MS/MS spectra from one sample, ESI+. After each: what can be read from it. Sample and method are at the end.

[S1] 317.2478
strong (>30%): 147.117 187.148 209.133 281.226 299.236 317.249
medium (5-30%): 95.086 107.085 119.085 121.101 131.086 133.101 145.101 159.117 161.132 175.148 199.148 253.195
Composition C21H33O2+; not identified further. Confidence 1.00. Elutes at 4.6 min.
Fragment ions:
- 95.086 C7H11+
- 107.085 C8H11+
- 119.085 C9H11+
- 131.086 C10H11+
- 145.101 C11H13+
- 159.117 C12H15+
- 161.132 C12H17+
- 175.148 C13H19+
- 187.148 C14H19+
- 199.148 C15H19+
- 253.195 C19H25+ loss of C2H8O2
- 281.226 C21H29+ loss of 2 H2O
- 317.249 precursor

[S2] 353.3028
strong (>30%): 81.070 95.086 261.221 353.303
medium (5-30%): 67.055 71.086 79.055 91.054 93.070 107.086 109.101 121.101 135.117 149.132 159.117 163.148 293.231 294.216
Low-mass fragments fit 149.132 C11H17+, 109.101 C8H13+, 107.086 C8H11+, 95.086 C7H11+, 93.070 C7H9+, 91.054 C7H7+, 81.070 C6H9+, 79.055 C6H7+, 71.086 C5H11+, 67.055 C5H7+. Elutes at 6.1 min.

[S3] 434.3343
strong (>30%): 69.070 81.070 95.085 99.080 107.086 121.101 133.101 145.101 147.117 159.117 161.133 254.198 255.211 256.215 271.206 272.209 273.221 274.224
Likely formula C27H44O4 ([M+H]+, ion C27H45O4+). The selected precursor is its M+1 isotope peak. Confidence 0.79. Elutes at 4.2 min.

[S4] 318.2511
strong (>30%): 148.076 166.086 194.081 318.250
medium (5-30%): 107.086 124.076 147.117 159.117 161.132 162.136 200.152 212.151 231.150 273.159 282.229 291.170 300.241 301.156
Ion formula probably C21H33O2+. The selected precursor is its M+1 isotope peak. Elutes at 3.5 min.

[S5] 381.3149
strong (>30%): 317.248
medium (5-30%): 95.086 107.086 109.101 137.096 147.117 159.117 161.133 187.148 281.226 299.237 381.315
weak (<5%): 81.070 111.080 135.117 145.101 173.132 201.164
Ion formula probably C27H41O+. Much of the strong signal is not assigned to this ion. Elutes at 4.4 min.

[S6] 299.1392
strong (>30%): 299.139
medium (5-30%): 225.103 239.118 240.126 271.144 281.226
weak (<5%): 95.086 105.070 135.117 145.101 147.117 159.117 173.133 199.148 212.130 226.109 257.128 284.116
Ion formula probably C17H19N2O3+. This ion alone may not settle the call. Confidence 0.70. Elutes at 4.5 min.
Fragment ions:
- 95.086 C7H11+
- 105.070 C8H9+
- 145.101 C11H13+
- 159.117 C12H15+
- 173.133 C13H17+
- 199.148 C15H19+ loss of C2N2O3
- 212.130 C14H16N2+•
- 225.103 C14H13N2O+ loss of C3H6O2
- 226.109 C14H14N2O+•
- 239.118 C15H15N2O+ loss of C2H4O2
- 240.126 C15H16N2O+•
- 257.128 C15H17N2O2+ loss of C2H2O
- 271.144 C16H19N2O2+ loss of CO
- 284.116 C16H16N2O3+•
- 299.139 precursor

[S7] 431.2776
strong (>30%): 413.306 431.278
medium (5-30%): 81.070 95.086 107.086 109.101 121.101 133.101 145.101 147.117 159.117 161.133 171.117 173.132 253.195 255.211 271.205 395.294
Ion formula probably C24H40NaO5+. Confidence 0.76. Elutes at 4.3 min.
Fragment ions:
- 81.070 C6H9+
- 95.086 C7H11+
- 107.086 C8H11+
- 109.101 C8H13+
- 145.101 C11H13+
- 159.117 C12H15+
- 161.133 C12H17+
- 171.117 C13H15+
- 173.132 C13H17+
- 255.211 C19H27+
- 431.278 precursor
Candidates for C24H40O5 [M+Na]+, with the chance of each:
- cholic acid, CC(CCC(=O)O)C1CCC2C3C(O)CC4CC(O)CCC4(C)C3CC(O)C12C: 5%
- 3alpha,11beta,12beta-Trihydroxy-5beta-cholan-24-oic Acid, CC(CCC(=O)O)C1CCC2C3CCC4CC(O)CCC4(C)C3C(O)C(O)C12C: 5%
- 1,3,12-Trihydroxycholan-24-oic acid, CC(CCC(=O)O)C1CCC2C3CCC4CC(O)CC(O)C4(C)C3CC(O)C12C: 4%
- CC(CCC(=O)O)C1(O)CCC2C3C(O)CC4CC(O)CCC4(C)C3CCC21C: 3%
- none of these: 83%

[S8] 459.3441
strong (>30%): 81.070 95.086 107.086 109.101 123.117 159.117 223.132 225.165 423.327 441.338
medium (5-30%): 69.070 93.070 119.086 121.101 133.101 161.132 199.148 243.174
Low-mass fragments fit 161.132 C12H17+, 159.117 C12H15+, 123.117 C9H15+, 119.086 C9H11+, 109.101 C8H13+, 107.086 C8H11+, 95.086 C7H11+, 93.070 C7H9+, 81.070 C6H9+, 69.070 C5H9+. Elutes at 4.6 min.

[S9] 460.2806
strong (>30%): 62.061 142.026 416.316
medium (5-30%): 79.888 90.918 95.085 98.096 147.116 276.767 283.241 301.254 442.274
Low-mass fragments fit 98.096 C6H12N+, 95.085 C7H11+. Elutes at 3.7 min.

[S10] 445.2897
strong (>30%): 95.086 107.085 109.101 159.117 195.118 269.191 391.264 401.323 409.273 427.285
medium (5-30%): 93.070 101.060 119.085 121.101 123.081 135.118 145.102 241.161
Low-mass fragments fit 159.117 C12H15+, 119.085 C9H11+, 109.101 C8H13+, 107.085 C8H11+, 101.060 C5H9O2+, 95.086 C7H11+, 93.070 C7H9+. Elutes at 3.8 min.

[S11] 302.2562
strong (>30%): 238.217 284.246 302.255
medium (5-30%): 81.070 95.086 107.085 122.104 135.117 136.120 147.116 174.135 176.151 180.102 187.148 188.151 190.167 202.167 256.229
Composition C21H33O+; not identified further. The selected precursor is its M+1 isotope peak. Elutes at 4.2 min.

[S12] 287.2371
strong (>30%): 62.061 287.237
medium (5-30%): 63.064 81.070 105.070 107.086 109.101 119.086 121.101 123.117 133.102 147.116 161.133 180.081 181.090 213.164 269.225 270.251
Composition C20H31O+; not identified further. Elutes at 6.8 min.

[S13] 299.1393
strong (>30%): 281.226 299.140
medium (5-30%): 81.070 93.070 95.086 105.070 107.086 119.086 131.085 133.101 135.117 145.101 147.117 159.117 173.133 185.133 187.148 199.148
Ion formula probably C17H19N2O3+. This ion alone may not settle the call. Confidence 0.90. Elutes at 3.5 min.
Fragment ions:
- 81.070 C6H9+
- 93.070 C7H9+
- 95.086 C7H11+
- 105.070 C8H9+
- 107.086 C8H11+
- 119.086 C9H11+
- 131.085 C10H11+
- 145.101 C11H13+
- 159.117 C12H15+
- 173.133 C13H17+
- 185.133 C14H17+
- 187.148 C14H19+
- 199.148 C15H19+ loss of C2N2O3
- 299.140 precursor

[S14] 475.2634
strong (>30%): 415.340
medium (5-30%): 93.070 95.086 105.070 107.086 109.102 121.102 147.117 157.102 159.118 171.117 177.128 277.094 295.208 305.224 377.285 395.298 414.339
Neutral losses: HPO3 to 395.298. Low-mass fragments fit 171.117 C13H15+, 157.102 C12H13+, 109.102 C8H13+, 107.086 C8H11+, 105.070 C8H9+, 95.086 C7H11+, 93.070 C7H9+. Elutes at 4.0 min.

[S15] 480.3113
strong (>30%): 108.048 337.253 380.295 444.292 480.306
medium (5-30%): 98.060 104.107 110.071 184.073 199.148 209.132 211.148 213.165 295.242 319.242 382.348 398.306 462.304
Ion formula probably C30H42NO4+. This ion alone may not settle the call. Confidence 0.56. Elutes at 4.4 min.
Fragment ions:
- 98.060 C5H8NO+
- 104.107 C5H14NO+
- 184.073 C9H12O4+•
- 199.148 C15H19+
- 209.132 C16H17+
- 211.148 C16H19+
- 295.242 C22H31+
- 319.242 C24H31+
- 337.253 C24H33O+
- 380.295 C26H38NO+
- 398.306 C26H40NO2+ loss of C4H2O2
- 480.306 precursor

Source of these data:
Source given for the study: environmental samples
Instrument: Q Exactive
Method: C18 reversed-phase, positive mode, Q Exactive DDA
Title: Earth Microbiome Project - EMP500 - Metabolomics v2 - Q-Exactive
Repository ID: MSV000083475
